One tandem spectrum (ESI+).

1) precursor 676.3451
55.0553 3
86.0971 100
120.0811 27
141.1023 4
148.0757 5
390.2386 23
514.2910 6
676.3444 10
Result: Low-mass fragments fit 120.0811 C8H10N+, 86.0971 C5H12N+. No confident formula. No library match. Collision energy 27.5.

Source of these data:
Species named by the depositors: Selaginella moellendorffii
Instrument: Q Exactive
Project: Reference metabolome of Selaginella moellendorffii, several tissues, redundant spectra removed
